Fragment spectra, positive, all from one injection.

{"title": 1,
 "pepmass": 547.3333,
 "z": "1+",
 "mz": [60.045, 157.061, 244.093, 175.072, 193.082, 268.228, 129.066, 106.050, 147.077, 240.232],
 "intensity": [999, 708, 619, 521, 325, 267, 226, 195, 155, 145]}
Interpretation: C25H47N4O9+; most likely C25H46N4O9 as [M+H]+. No structure assigned. Class: Polypeptides. This scan alone may not settle the call. (p = 0.92). Observed at 330 s.
Peak assignments: m/z 60.045 C2H6NO+ | m/z 106.050 C3H8NO3+ | m/z 129.066 C5H9N2O2+ | m/z 147.077 C5H11N2O3+ | m/z 157.061 C6H9N2O3+ | m/z 175.072 C6H11N2O4+ | m/z 193.082 C6H13N2O5+ | m/z 240.232 C15H30NO+ | m/z 244.093 C9H14N3O5+ | m/z 268.228 C16H30NO2+
Candidates for C25H46N4O9 [M+H]+, with the chance of each: 0.13 CCCCCCCCCCCCCC(=O)NCC(=O)NC(CO)C(=O)NC(CO)C(=O)NC(CO)C(=O)O (in silico) | 0.87 none of these

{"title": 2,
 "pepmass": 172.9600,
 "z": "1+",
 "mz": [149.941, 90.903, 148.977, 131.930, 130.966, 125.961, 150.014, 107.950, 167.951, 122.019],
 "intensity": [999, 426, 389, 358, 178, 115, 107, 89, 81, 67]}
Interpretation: Reads as inorganic or metal-containing ion. (p = 0.80). Observed at 329 s.

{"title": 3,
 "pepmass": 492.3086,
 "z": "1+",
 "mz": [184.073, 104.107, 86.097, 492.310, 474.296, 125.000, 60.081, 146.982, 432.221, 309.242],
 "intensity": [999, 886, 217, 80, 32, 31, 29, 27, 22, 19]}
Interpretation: Tentatively the lipid LPC 16:2 (C24H46NO7P, [M+H]+). (p = 0.67). Observed at 328 s.
Peak assignments: m/z 86.097 C5H12N+ | m/z 104.107 C5H14NO+ | m/z 184.073 C5H15NO4P+ | m/z 492.310 C24H47NO7P+ precursor

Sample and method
Species: Mus musculus
MS platform: Q Exactive
Preparation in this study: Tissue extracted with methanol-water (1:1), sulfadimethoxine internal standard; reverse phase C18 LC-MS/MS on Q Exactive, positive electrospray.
Material: jejunum
Method: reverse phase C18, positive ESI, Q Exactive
Extract: methanol-water (1:1)
Project: ABX 3D Mouse Plates 1-16
Accession: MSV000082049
